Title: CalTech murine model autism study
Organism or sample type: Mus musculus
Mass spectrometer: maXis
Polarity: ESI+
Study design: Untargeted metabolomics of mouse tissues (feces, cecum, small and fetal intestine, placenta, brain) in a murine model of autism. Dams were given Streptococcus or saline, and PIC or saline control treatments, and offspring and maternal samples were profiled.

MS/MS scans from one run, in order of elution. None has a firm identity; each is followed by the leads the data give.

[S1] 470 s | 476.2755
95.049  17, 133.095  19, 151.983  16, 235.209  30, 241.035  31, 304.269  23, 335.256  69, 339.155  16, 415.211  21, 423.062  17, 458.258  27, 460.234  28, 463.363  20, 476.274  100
Tentative composition C23H43NO7P+.

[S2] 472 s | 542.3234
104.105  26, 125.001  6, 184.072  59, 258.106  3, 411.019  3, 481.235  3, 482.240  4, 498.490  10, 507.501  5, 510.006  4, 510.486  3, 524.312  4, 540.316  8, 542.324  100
Likely the lipid LPC 20:5 (C28H48NO7P, [M+H]+).

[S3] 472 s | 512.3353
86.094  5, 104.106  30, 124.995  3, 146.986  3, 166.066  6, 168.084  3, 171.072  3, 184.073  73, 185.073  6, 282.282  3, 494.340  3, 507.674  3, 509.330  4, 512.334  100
Ion formula C24H51NO8P+; adduct and structure open. This scan alone may not settle the call.

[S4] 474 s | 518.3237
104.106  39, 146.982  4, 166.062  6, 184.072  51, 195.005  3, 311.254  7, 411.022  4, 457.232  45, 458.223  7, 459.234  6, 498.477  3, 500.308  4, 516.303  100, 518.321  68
Ion C26H49NO7P+, likely [M+H]+ of C26H48NO7P; structure open.

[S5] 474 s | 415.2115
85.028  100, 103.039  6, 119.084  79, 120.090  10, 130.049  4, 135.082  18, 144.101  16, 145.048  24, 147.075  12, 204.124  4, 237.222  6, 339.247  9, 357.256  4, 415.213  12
Tentative composition C24H31O6+. This scan alone may not settle the call.
Possible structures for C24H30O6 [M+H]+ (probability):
- Austinoneol, C=C1C2(C)CC3=C(C)C4(C=CC(=O)OC4(C)C)CCC3(C)C1(C(=O)OC)C(=O)C2O 0.10
- none of these 0.90

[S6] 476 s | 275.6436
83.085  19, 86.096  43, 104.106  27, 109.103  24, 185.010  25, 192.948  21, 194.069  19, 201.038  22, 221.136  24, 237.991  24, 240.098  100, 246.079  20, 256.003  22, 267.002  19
No confident match or formula.

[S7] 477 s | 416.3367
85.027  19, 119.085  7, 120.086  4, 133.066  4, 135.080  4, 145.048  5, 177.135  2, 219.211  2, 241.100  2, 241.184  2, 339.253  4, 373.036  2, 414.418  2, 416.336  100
Tentative composition C23H46NO5+. Likely class: Fatty Acyls.

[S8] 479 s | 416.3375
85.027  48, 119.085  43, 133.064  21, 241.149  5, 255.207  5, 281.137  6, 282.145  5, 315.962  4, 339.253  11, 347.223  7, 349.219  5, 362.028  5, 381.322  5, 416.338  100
Candidate ion formulas, none certain: C23H46NO5+ 0.20. Small ions: 119.085 C9H11+, 85.027 C4H5O2+.

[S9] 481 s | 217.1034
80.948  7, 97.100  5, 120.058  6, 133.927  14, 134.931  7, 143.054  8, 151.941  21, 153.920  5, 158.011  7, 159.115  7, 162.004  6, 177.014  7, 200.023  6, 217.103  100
Small ions: 159.115 C12H15+.

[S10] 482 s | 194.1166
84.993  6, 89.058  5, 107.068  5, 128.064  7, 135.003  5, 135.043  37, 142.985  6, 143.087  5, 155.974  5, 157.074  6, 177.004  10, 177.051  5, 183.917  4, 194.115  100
Ion formula C11H16NO2+; adduct and structure open. This scan alone may not settle the call.

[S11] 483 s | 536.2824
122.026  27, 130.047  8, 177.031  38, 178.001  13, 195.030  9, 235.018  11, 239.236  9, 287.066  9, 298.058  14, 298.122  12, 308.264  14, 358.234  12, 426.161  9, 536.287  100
No confident match or formula.

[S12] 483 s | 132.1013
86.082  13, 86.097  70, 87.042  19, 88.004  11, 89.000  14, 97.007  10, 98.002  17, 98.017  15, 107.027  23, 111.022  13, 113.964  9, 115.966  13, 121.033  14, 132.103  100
Neutral losses: CH2O2 to 86.097. Small ions: 86.097 C5H12N+. Possible markers: 86.097 (leucine or isoleucine immonium).

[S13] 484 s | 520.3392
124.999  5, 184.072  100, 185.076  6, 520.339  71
Likely the lipid LPC 18:2 (C26H50NO7P, [M+H]+).

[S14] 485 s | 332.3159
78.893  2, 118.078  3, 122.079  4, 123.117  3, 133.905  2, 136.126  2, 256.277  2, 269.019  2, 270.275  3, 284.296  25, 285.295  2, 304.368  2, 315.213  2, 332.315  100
Tentative composition C19H42NO3+. This scan alone may not settle the call.

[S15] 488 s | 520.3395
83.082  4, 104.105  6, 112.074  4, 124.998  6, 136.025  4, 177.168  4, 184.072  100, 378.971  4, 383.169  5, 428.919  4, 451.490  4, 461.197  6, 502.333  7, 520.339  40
Tentatively the lipid LPC 18:2 (C26H50NO7P, [M+H]+).

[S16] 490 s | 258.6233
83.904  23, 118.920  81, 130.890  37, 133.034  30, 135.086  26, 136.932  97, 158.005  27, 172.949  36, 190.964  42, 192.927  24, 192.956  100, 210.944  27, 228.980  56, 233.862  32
Reads as inorganic or metal-containing ion.

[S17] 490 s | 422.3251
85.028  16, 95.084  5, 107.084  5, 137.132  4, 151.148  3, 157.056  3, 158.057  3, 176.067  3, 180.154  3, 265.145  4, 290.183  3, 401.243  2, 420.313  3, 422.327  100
Small ions: 137.132 C10H17+, 95.084 C7H11+, 85.028 C4H5O2+.

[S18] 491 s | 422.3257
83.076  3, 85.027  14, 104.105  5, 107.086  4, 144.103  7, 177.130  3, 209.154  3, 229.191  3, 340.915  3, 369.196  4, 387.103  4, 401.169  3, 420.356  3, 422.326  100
Ion formula C25H44NO4+; adduct and structure open. This scan alone may not settle the call.

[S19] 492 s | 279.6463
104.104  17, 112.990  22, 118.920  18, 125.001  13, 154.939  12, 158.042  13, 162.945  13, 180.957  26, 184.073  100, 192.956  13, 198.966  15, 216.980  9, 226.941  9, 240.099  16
Unknown.

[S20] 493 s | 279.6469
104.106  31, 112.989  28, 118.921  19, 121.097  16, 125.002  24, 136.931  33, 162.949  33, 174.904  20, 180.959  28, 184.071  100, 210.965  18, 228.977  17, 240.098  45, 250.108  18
Unknown.

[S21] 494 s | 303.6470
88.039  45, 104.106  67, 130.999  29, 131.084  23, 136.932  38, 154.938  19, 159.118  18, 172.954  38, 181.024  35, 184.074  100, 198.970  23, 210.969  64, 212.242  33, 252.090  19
Small ions: 88.039 C3H6NO2+.

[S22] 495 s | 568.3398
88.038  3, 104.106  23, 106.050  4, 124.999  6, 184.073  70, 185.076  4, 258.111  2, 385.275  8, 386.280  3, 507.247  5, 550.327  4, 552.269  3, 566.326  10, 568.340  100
Small ions: 106.050 C3H8NO3+, 104.106 C5H14NO+. Possible markers: 104.106 (choline).

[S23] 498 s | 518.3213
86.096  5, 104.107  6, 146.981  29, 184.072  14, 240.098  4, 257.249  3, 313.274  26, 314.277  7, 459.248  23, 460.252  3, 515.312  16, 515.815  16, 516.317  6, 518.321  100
Likely the lipid LPC 16:0 (C24H50NO7P, [M+Na]+).

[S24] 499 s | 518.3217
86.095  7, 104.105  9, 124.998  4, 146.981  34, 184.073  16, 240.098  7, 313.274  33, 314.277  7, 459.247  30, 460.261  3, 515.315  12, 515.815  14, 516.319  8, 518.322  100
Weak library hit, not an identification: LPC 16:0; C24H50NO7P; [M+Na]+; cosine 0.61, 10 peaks. Neutral losses: C3H9N to 459.247.

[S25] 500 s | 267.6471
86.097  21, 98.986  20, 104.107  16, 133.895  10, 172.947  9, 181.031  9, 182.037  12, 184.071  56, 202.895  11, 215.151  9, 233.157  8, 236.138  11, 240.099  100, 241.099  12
Unassigned.

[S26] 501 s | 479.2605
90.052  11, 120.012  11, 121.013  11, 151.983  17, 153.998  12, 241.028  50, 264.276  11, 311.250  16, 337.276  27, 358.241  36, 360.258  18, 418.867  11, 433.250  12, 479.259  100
Ion formula C22H43N2O5S2+; adduct and structure open. This scan alone may not settle the call.

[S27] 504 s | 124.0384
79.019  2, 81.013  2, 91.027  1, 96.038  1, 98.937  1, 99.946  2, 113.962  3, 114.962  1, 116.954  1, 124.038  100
Tentative composition C6H6NO2+. This scan alone may not settle the call.

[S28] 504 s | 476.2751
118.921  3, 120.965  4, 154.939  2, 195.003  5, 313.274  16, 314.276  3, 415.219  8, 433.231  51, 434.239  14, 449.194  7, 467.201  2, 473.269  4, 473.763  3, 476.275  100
Candidate ion formulas, none certain: C25H38N3O6+ 0.32; C26H42N3OS2+ 0.10.

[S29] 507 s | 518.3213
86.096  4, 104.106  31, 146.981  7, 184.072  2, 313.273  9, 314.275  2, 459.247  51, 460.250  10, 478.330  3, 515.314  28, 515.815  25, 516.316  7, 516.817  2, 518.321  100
Likely the lipid LPC 16:0 (C24H50NO7P, [M+Na]+).
